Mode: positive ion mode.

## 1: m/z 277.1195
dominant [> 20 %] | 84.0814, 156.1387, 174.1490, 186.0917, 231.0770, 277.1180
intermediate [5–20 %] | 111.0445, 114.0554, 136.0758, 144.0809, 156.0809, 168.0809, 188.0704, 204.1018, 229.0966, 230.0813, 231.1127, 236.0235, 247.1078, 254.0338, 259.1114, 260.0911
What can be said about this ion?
Likely calcium adduct ion: CaC8H21N4O4+. (p = 0.60). Retention time: 2.7 min.

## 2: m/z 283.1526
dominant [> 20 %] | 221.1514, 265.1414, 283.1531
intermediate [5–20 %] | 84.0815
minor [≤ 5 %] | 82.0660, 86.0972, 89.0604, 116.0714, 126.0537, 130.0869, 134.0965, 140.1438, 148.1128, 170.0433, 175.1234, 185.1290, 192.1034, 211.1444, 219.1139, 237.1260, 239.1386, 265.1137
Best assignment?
Mass differences fit H2O to 265.1414. Low-mass fragments fit 148.1128 C10H14N+, 140.1438 C9H18N+, 134.0965 C9H12N+, 130.0869 C6H12NO2+, 116.0714 C5H10NO2+, 89.0604 C4H9O2+, 86.0972 C5H12N+, 84.0815 C5H10N+. Retention time: 2.7 min.

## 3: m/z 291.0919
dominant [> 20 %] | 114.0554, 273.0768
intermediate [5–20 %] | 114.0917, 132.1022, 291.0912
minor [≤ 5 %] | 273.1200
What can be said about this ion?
No confident match or formula. Retention time: 2.6 min.

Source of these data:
Organism: Mus musculus
Mass spectrometer: Q Exactive
Study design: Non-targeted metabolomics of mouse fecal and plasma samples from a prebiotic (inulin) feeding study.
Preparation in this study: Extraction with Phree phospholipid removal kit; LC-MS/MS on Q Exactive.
Material: feces
Treatment: inulin prebiotic
Extract: Phree phospholipid removal kit
Title: Plasma and Fecal Samples
MassIVE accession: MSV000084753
